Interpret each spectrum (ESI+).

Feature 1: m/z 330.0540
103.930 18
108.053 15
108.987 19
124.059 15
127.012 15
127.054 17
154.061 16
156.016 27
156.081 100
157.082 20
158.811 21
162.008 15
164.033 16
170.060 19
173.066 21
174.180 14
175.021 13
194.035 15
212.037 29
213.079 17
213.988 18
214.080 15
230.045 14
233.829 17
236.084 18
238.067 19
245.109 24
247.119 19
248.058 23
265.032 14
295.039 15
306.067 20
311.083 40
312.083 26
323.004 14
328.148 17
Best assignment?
Low-mass fragments fit 156.081 C11H10N+, 127.054 C10H7+. Retention time: 268 s.

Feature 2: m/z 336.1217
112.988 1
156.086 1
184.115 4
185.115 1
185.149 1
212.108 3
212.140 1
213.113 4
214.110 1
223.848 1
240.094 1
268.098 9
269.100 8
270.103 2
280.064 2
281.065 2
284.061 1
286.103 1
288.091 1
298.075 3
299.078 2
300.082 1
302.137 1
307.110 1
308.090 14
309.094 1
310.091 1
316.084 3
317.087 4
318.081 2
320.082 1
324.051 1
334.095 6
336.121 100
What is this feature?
Neutral losses: C2H4 to 308.090. Best ion formula, uncertain: C18H19NNaO4+. Another ion of the same compound would help confirm this. Retention time: 360 s.

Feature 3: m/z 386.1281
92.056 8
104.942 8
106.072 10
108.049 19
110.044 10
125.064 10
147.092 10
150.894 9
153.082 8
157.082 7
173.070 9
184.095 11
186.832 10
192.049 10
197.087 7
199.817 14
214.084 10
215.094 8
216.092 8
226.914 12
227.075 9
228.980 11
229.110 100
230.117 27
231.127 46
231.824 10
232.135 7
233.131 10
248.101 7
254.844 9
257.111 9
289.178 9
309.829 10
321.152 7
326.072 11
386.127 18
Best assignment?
Assigned ions: 230.117 C14H16NO2+, 147.092 C9H11N2+. Best ion formula, uncertain: C18H20N5O3S+. Retention time: 316 s.
Possible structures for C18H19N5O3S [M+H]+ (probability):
  COc1ccc(C)c(Nc2nccnc2NS(=O)(=O)c2cccc(N)c2)c1 (0.14)
  something else (0.86)

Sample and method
MS platform: maXis
Preparation in this study: Frozen duodenum extracted with methanol-water (7:3); reverse-phase C18 LC-MS on a Bruker maXis impact HD, electrospray positive mode.
Method: C18 reverse phase, ESI positive, maXis impact HD
Run type: pooled QC
Study: GF vs. SPF Mouse Duodenum
Tags: duodenum, bile acid, mice
Accession: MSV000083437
